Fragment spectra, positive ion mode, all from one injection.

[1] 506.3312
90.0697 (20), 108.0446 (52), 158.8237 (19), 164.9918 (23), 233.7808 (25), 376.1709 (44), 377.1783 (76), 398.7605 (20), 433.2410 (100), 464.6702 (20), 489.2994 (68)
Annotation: Best ion formula, uncertain: C29H47NO4P+. The selected precursor is its M+2 isotope peak. RT 868 s.

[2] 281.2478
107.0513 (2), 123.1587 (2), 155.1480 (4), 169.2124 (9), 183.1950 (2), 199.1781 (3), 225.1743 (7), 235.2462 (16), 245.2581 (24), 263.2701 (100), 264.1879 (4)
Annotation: The ion is C18H33O2+. This scan alone may not settle the call. Much of the strong signal is not assigned to this ion. RT 885 s.

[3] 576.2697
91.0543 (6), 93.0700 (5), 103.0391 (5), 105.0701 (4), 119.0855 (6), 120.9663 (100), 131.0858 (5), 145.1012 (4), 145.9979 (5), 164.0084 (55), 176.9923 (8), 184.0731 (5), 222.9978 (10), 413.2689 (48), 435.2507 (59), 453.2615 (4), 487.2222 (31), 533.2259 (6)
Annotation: Precursor loses C2H8NO4P to 435.2507. Fragments with one fitting formula: 119.0855 C9H11+, 91.0543 C7H7+. RT 901 s.

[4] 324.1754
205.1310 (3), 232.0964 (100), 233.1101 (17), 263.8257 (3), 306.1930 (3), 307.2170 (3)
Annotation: The ion is C24H22N+. This scan alone may not settle the call. Much of the strong signal is not assigned to this ion. RT 903 s.

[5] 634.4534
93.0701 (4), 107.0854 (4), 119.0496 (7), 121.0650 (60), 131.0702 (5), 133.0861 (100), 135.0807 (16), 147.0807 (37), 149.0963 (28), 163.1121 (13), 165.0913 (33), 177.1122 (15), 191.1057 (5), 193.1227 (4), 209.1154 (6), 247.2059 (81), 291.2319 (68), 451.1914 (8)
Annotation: Tentatively Nonoxynol-9, CCCCCCCCCc1ccc(OCCOCCOCCOCCOCCOCCOCCOCCOCCO)cc1 (C33H60O10, [M+NH4]+). Estimated probability 0.51. RT 907 s.
Structure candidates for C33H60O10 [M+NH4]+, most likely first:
  Nonoxynol-9, CCCCCCCCCc1ccc(OCCOCCOCCOCCOCCOCCOCCOCCOCCO)cc1: 51%
  CCC(C)CCC(CC)c1ccc(OCCOCCOCCOCCOCCOCCOCCOCCOCCO)cc1: 7%
  CCC(C)CC(C)(CC)c1ccc(OCCOCCOCCOCCOCCOCCOCCOCCOCCO)cc1: 6%
  CCCCCCC(C)(C)c1ccc(OCCOCCOCCOCCOCCOCCOCCOCCOCCO)cc1: 5%
  something else: 31%
Annotated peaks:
  93.0701: C7H9+
  119.0496: C8H7O+
  121.0650: C8H9O+
  131.0702: C6H11O3+
  133.0861: C6H13O3+
  135.0807: C9H11O+
  147.0807: C10H11O+
  149.0963: C10H13O+
  163.1121: C11H15O+
  165.0913: C10H13O2+
  177.1122: C8H17O4+
  191.1057: C12H15O2+
  193.1227: C12H17O2+
  247.2059: C17H27O+
  291.2319: C19H31O2+

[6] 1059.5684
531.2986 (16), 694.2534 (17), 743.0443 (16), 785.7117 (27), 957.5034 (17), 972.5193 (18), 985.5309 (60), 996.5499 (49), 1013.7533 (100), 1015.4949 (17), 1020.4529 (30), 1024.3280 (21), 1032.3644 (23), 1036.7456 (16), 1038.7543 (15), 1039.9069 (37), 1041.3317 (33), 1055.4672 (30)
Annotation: Best ion formula, uncertain: C52H89N2O16P2+. This ion alone may not settle the call. Much of the strong signal is not assigned to this ion. RT 938 s.

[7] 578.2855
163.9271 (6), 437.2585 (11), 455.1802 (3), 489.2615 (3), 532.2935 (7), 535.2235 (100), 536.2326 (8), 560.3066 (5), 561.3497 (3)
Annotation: The ion is C28H46NNaO8P+. This scan alone may not settle the call. Much of the strong signal is not assigned to this ion. RT 979 s.

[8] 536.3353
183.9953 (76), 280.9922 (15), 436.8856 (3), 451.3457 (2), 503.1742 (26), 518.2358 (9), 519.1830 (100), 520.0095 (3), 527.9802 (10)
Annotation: The ion is C26H51NO8P+. This scan alone may not settle the call. Much of the strong signal is not assigned to this ion. RT 982 s.

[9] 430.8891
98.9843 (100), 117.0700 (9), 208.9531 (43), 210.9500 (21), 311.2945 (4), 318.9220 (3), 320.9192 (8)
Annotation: Reads as inorganic or metal-containing ion. Estimated probability 0.80. RT 1019 s.

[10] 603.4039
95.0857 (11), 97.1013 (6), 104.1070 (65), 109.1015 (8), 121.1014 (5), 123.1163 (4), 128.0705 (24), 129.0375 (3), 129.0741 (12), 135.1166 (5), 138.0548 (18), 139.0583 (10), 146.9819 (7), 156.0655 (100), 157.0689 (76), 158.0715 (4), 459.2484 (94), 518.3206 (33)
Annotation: Fragments with one fitting formula: 156.0655 C7H10NO3+, 138.0548 C7H8NO2+, 128.0705 C6H10NO2+, 109.1015 C8H13+, 104.1070 C5H14NO+, 97.1013 C7H13+, 95.0857 C7H11+. RT 1036 s.

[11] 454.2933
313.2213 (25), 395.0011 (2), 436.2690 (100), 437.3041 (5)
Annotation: Best ion formula, uncertain: C21H45NO7P+. This ion alone may not settle the call. Much of the strong signal is not assigned to this ion. RT 1070 s.

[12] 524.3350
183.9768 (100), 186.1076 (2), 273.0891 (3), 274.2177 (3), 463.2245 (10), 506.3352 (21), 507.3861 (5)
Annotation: Best ion formula, uncertain: C25H51NO8P+. Estimated probability 0.77. RT 1095 s.

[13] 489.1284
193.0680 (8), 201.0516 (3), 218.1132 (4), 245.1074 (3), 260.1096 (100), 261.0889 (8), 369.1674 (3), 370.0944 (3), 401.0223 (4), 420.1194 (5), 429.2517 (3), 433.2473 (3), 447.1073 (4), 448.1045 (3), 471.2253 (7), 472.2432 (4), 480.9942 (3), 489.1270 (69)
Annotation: The ion is C21H22ClN6O6+. This scan alone may not settle the call. RT 1101 s.

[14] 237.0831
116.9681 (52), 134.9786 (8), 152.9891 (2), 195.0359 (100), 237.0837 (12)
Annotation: Likely calcium adduct ion: CaC8H21O3S+. Estimated probability 0.93. RT 1116 s.

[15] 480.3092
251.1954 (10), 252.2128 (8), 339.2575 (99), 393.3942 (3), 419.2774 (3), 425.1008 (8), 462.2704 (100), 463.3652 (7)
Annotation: The ion is C23H47NO7P+. This scan alone may not settle the call. RT 1119 s.

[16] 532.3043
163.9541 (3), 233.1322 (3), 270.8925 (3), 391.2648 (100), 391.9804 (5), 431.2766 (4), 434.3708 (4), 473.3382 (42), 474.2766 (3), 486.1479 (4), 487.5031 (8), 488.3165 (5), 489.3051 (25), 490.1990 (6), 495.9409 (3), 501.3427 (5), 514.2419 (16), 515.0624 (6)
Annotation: Likely formula C26H46NO8P ([M+H]+, ion C26H47NO8P+). Likely class: Glycerophospholipids. This scan alone may not settle the call. Estimated probability 0.78. RT 1123 s.

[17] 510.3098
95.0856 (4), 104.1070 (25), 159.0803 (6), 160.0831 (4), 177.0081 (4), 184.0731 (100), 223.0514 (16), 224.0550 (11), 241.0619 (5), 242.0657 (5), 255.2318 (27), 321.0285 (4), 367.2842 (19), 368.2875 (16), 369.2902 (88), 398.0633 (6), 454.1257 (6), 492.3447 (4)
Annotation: Precursor loses C2H8NO4P to 369.2902. Fragments with one fitting formula: 104.1070 C5H14NO+. RT 1138 s.

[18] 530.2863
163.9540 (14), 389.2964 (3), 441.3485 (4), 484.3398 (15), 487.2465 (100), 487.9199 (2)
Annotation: The ion is C24H46NNaO8P+. This scan alone may not settle the call. RT 1149 s.

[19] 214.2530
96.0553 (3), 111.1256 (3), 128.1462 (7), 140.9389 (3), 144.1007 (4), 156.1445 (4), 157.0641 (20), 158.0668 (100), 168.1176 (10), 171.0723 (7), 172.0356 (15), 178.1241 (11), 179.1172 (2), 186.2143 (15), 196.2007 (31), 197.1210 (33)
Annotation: The ion is C14H32N+. Much of the strong signal is not assigned to this ion. RT 1174 s.

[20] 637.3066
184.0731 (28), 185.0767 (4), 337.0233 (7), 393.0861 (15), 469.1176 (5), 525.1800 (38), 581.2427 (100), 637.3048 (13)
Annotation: Best ion formula, uncertain: C33H51O8P2+. This ion alone may not settle the call. Estimated probability 0.62. RT 1388 s.
Annotated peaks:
  184.0731: C9H12O4+•
  337.0233: C11H15O8P2+
  393.0861: C15H23O8P2+
  469.1176: C21H27O8P2+
  525.1800: C25H35O8P2+
  581.2427: C29H43O8P2+ (loss of C4H8)
  637.3048: C33H51O8P2+ (precursor)

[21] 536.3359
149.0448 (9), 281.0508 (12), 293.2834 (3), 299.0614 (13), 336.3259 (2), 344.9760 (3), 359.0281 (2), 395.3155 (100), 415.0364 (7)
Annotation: Precursor loses C2H8NO4P to 395.3155. Fragments with one fitting formula: 149.0448 C5H9O5+. Candidate ion formulas, none certain: C26H51NO8P+ (score 0.37, explains 74%). RT 1388 s.

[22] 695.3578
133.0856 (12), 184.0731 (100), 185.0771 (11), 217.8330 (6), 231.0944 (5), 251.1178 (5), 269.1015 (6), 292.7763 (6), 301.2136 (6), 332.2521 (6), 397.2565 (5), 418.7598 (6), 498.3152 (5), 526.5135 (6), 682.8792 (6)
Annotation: Best ion formula, uncertain: C35H57N2O8P2+. This ion alone may not settle the call. Estimated probability 0.53. RT 1399 s.
Annotated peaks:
  184.0731: C5H15NO4P+
  251.1178: C16H15N2O+
  301.2136: C15H29N2O4+
  498.3152: C30H45NO3P+

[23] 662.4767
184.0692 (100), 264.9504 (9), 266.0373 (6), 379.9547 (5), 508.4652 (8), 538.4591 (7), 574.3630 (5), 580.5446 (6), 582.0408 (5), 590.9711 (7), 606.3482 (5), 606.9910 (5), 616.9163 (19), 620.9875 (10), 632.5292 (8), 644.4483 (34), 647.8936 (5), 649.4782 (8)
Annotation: Best ion formula, uncertain: C35H69NO8P+. RT 1424 s.

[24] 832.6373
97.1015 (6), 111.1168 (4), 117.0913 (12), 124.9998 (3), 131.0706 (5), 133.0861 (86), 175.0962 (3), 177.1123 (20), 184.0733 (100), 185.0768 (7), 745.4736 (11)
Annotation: Fragments with one fitting formula: 133.0861 C6H13O3+, 117.0913 C6H13O2+, 97.1015 C7H13+. RT 1440 s.

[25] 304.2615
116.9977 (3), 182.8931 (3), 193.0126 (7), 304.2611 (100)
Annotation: The ion is C18H35NNaO+. This ion alone may not settle the call. RT 1449 s.

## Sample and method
Species: Homo sapiens
Mass spectrometer: LTQ Orbitrap Velos
Treatment: mock infection
Method: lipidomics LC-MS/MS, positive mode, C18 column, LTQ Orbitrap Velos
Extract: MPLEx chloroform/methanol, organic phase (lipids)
Material: cultured lung cells, lipid extract
Strain: Calu-3
Time: 0 h
Study: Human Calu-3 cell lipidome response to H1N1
